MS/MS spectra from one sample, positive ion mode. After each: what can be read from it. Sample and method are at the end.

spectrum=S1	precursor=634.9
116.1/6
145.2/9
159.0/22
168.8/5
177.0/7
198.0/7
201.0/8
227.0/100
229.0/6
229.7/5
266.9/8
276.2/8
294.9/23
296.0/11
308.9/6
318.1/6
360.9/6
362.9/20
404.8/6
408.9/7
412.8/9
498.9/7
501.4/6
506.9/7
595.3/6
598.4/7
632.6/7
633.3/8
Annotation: Likely inorganic or metal-containing ion. Confidence 0.65. tR 599 s.

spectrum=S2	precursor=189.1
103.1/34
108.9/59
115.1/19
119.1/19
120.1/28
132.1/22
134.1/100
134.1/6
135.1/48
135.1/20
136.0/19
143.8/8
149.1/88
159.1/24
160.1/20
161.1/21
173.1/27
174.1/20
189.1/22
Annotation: Composition C12H17N2+; not identified further. This scan alone may not settle the call. tR 602 s.

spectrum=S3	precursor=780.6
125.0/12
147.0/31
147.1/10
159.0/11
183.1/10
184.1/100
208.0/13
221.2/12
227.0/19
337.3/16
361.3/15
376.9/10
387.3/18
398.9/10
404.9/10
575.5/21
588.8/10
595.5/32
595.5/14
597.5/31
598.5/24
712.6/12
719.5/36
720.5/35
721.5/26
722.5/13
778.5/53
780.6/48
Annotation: Tentative composition C44H79NO8P+. tR 605 s.

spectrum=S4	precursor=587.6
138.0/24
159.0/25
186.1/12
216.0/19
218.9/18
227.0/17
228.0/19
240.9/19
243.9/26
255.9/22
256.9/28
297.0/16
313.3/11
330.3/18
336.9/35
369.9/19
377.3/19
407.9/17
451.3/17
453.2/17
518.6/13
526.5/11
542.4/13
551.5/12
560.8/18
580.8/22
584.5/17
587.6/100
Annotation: Likely inorganic or metal-containing ion. Confidence 0.65. tR 608 s.

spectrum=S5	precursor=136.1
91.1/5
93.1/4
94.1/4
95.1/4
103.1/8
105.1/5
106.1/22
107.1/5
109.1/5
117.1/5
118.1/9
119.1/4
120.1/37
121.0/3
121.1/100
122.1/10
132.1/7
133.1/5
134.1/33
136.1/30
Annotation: Composition C9H14N+; not identified further. tR 608 s.

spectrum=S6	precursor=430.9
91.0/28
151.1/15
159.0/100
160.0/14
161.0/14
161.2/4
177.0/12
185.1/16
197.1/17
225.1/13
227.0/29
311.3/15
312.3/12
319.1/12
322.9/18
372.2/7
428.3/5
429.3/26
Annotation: Likely inorganic or metal-containing ion. This scan alone may not settle the call. Confidence 0.75. tR 618 s.

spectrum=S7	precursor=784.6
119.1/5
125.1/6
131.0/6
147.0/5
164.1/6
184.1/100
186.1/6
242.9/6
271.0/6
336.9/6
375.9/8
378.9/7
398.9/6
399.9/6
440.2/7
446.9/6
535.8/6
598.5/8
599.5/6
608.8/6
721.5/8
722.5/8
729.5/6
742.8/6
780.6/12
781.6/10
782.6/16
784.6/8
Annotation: Tentative composition C44H83NO8P+. This scan alone may not settle the call. Confidence 0.73. tR 622 s.

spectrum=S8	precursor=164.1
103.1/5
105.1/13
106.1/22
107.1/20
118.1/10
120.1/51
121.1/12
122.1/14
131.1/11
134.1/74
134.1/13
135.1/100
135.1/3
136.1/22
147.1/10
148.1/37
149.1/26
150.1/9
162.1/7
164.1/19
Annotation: Composition C11H18N+; not identified further. This scan alone may not settle the call. tR 622 s.

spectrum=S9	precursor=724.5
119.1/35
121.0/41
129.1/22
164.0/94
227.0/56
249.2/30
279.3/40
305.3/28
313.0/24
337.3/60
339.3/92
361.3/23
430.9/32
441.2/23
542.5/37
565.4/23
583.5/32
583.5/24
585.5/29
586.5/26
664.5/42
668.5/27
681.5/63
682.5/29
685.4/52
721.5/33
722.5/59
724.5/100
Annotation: Tentative composition C39H76NNaO7P+. Another ion of the same compound would help confirm this. tR 623 s.

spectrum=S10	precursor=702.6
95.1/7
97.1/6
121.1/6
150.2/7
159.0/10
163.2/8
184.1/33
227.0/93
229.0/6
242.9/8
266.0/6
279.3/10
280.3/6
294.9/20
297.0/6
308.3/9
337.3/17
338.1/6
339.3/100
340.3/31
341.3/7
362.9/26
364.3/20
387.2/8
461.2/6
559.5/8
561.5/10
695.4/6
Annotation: Tentative composition C39H77NO7P+. This scan alone may not settle the call. tR 624 s.

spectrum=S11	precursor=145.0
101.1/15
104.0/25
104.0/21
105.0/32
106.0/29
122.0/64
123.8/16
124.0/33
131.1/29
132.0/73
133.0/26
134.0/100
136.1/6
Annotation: Likely inorganic or metal-containing ion. This scan alone may not settle the call. Confidence 0.77. tR 631 s.

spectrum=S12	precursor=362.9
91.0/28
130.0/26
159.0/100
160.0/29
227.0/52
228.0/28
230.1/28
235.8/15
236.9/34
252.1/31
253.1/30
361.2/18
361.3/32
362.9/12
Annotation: Likely inorganic or metal-containing ion. Confidence 0.65. tR 631 s.

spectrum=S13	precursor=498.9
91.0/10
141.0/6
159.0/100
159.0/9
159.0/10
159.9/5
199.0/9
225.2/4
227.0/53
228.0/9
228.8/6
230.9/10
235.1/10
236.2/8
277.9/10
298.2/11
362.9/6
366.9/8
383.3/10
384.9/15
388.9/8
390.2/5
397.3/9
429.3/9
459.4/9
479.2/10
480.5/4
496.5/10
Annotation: Likely inorganic or metal-containing ion. Confidence 0.65. tR 631 s.

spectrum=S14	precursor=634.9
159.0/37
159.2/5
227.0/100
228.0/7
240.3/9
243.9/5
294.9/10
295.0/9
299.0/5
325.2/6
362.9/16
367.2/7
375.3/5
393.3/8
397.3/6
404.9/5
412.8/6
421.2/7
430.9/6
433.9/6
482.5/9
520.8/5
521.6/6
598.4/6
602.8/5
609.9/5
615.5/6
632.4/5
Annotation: Likely inorganic or metal-containing ion. This scan alone may not settle the call. Confidence 0.78. tR 631 s.

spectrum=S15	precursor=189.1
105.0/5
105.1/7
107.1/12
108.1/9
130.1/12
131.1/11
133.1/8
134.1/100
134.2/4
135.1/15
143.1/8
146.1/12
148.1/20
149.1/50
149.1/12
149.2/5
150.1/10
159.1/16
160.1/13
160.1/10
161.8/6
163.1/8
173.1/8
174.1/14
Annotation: Ion C12H17N2+, likely [M+H]+ of C12H16N2; structure open. Confidence 0.84. tR 634 s.

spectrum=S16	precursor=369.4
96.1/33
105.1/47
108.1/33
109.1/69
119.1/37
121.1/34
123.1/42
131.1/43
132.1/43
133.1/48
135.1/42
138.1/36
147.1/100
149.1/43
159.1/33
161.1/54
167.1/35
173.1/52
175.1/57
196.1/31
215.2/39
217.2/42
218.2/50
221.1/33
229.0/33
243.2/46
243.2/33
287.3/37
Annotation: Composition C27H45+; not identified further. This scan alone may not settle the call. tR 637 s.

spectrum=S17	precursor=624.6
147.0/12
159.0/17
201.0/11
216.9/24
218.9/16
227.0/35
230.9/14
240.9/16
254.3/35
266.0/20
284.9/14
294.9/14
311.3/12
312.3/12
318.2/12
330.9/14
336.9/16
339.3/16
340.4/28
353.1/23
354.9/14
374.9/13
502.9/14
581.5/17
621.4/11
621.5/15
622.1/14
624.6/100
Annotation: Likely inorganic or metal-containing ion. Confidence 0.65. tR 648 s.

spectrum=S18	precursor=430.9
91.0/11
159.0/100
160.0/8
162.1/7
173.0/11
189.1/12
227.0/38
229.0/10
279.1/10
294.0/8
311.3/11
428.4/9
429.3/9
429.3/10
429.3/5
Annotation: Likely inorganic or metal-containing ion. Confidence 0.80. tR 653 s.

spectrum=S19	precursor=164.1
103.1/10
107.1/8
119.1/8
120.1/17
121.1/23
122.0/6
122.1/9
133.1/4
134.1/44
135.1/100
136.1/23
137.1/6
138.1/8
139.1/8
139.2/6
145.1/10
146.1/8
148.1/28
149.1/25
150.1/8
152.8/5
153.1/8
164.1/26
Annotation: Ion C11H18N+, likely [M+H]+ of C11H17N; structure open. This scan alone may not settle the call. Confidence 0.88. tR 656 s.

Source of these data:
Species: Homo sapiens
MS platform: maXis
Study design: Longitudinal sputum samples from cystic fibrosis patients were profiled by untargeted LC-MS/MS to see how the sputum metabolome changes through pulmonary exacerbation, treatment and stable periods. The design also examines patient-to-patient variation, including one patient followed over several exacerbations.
Method: Bruker maXis qTOF, positive mode, LC-MS/MS
Material: sputum
Clinical group: cystic fibrosis
Extract: ethyl acetate then methanol
Dataset: CF Sputum Samples Exacerbation Longitudinal
Accession: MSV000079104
